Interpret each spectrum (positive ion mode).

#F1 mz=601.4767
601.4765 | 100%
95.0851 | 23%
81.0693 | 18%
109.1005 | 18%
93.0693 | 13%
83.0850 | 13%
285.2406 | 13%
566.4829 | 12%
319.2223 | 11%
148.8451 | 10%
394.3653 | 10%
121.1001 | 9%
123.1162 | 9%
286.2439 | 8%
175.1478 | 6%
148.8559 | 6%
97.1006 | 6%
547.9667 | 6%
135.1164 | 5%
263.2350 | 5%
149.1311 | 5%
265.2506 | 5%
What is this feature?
Likely formula C36H66O5 ([M+Na]+, ion C36H66NaO5+). Another ion of the same compound would help confirm this. (p = 0.72) The spectrum may be mixed. Observed at 626 s. Collision energy 27.
Fragment ions: m/z 601.4765 precursor; m/z 285.2406 C17H33O3+; m/z 175.1478 C13H19+; m/z 135.1164 C10H15+; m/z 123.1162 C9H15+; m/z 121.1001 C9H13+; m/z 109.1005 C8H13+; m/z 97.1006 C7H13+; m/z 95.0851 C7H11+; m/z 93.0693 C7H9+; m/z 83.0850 C6H11+; m/z 81.0693 C6H9+

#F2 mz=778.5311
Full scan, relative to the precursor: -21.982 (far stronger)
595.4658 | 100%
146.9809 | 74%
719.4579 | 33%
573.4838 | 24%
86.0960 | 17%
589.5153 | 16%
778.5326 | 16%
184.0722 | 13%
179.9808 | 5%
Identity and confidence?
Tentative composition C42H78NNaO8P+. Likely class: Glycerophospholipids. (p = 0.51). Observed at 627 s. Collision energy 27.
Fragment ions: m/z 778.5326 precursor; m/z 719.4579 C39H69NaO8P+ loss of C3H9N; m/z 179.9808 C5H4NNaO3P+; m/z 146.9809 C2H5NaO4P+; m/z 86.0960 C5H12N+

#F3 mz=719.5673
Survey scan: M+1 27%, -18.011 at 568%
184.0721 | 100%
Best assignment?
Likely formula C39H79N2O7P ([M+H]+, ion C39H80N2O7P+). This scan alone may not settle the call. (p = 0.81). Observed at 627 s. Collision energy 27.
Fragment ions: m/z 184.0721 C5H15NO4P+

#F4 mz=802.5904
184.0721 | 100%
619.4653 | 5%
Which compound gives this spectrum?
Tentatively the lipid PC 36:2;O (C44H84NO9P, [M+H]+). This scan alone may not settle the call. (p = 0.51). Observed at 627 s. Collision energy 27.
Fragment ions: m/z 619.4653 C34H68O7P+ loss of C10H17NO2; m/z 184.0721 C5H15NO4P+

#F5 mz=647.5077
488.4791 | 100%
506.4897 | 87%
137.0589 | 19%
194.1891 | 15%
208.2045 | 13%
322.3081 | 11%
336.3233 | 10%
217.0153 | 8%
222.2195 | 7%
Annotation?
Tentative composition C35H72N2O6P+. This scan alone may not settle the call. (p = 0.67). Observed at 627 s. Collision energy 27.
Fragment ions: m/z 506.4897 C33H64NO2+ loss of C2H8NO4P; m/z 488.4791 C33H62NO+ loss of C2H10NO5P; m/z 336.3233 C22H42NO+; m/z 322.3081 C21H40NO+; m/z 222.2195 C15H28N+; m/z 208.2045 C14H26N+; m/z 194.1891 C13H24N+; m/z 137.0589 C8H9O2+

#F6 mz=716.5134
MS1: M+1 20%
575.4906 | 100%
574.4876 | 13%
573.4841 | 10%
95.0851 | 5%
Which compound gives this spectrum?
Tentatively the lipid PE 34:3 (C39H72NO8P, [M+H]+). What was isolated is the M+2 isotope of that ion. (p = 0.62). Observed at 628 s. Collision energy 27.

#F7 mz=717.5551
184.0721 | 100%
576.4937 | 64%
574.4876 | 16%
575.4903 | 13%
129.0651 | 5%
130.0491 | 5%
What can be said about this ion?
Likely formula C39H77N2O7P ([M+H]+, ion C39H78N2O7P+). (p = 0.71) The spectrum may be mixed. Observed at 629 s. Collision energy 27.
Fragment ions: m/z 184.0721 C5H15NO4P+; m/z 130.0491 C5H8NO3+; m/z 129.0651 C5H9N2O2+

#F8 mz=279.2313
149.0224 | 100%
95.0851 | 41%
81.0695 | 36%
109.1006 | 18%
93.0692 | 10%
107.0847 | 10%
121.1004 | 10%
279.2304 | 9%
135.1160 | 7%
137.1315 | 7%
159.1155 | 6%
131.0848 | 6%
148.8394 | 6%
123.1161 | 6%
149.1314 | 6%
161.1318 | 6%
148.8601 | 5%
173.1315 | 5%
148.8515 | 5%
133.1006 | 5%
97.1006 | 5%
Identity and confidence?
Tentative composition C18H31O2+. Possibly formed in the source. (p = 0.79). Observed at 629 s. Collision energy 27.
Fragment ions: m/z 279.2304 precursor; m/z 161.1318 C12H17+ loss of C6H14O2; m/z 149.1314 C11H17+ loss of C7H14O2; m/z 137.1315 C10H17+ loss of C8H14O2; m/z 135.1160 C10H15+ loss of C8H16O2; m/z 133.1006 C10H13+ loss of C8H18O2; m/z 131.0848 C10H11+ loss of C8H20O2; m/z 123.1161 C9H15+ loss of C9H16O2; m/z 121.1004 C9H13+ loss of C9H18O2; m/z 109.1006 C8H13+ loss of C10H18O2; m/z 107.0847 C8H11+ loss of C10H20O2; m/z 97.1006 C7H13+ loss of C11H18O2; m/z 95.0851 C7H11+ loss of C11H20O2; m/z 93.0692 C7H9+ loss of C11H22O2; m/z 81.0695 C6H9+ loss of C12H22O2

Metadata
Organism or sample type: Helicoverpa armigera
MS platform: Thermo Fusion Tribrid Orbitrap
Study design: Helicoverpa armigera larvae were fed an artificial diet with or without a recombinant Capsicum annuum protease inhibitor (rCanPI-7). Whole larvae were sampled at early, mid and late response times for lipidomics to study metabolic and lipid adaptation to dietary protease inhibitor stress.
Sample metadata: treatment: artificial diet with rCanPI-7 protease inhibitor; time: mid response (12-24 h); method: positive mode; medium: artificial diet; material: whole larvae
Data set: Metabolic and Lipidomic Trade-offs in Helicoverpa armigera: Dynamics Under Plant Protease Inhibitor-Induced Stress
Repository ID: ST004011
